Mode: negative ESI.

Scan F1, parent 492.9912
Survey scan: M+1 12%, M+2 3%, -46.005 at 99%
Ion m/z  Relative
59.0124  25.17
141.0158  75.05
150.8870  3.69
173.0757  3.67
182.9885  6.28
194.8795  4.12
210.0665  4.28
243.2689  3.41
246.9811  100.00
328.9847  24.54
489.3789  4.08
Reads as inorganic or metal-containing ion. Retention time: 21 s.

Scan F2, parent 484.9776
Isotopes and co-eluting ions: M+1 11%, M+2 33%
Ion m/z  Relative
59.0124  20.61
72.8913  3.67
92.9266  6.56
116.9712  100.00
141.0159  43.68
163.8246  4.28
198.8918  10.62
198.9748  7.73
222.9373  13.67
Reads as inorganic or metal-containing ion. Retention time: 23 s.

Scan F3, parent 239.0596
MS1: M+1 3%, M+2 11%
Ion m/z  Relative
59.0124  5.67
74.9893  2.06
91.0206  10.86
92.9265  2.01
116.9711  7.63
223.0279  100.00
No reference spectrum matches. Formula candidates: C11H12ClN2O2- 0.24. Retention time: 23 s.

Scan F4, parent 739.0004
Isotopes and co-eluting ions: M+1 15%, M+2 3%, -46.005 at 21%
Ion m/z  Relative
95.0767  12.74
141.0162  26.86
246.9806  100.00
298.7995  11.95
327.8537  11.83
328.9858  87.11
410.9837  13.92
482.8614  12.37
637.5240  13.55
Probably not a sample metabolite as such: salt cluster ion, C14H23N2O21Na8-. A better scan would help confirm this. Retention time: 25 s.

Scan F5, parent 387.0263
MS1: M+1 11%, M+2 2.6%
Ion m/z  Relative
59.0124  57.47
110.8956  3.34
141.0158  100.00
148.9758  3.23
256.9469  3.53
Probably not a sample metabolite as such: salt cluster ion, C10H15O10Na4-. A better scan would help confirm this. Retention time: 32 s.

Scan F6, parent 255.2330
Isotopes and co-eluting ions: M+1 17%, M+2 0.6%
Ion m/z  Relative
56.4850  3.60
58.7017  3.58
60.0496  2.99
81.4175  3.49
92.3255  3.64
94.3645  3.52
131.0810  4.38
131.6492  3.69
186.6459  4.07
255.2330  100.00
Ion formula C16H31O2-; adduct and structure open. A better scan would help confirm this. Retention time: 41 s.

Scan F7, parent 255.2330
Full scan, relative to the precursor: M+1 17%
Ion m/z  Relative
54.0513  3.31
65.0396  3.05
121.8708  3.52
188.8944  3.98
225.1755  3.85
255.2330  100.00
Ion formula C16H31O2-; adduct and structure open. Retention time: 49 s.

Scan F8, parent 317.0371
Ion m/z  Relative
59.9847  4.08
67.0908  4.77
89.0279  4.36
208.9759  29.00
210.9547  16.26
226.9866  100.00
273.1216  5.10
Reads as inorganic or metal-containing ion. Retention time: 62 s.

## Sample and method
Organism: Homo sapiens
MS platform: Thermo Scientific Q Exactive Orbitrap
Time: 12 months after transplantation
Material: cerebrospinal fluid
Method: lipidomics negative mode
Clinical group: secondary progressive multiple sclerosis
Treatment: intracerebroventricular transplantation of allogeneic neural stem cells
Sample metadata: time group: FU12
Dataset: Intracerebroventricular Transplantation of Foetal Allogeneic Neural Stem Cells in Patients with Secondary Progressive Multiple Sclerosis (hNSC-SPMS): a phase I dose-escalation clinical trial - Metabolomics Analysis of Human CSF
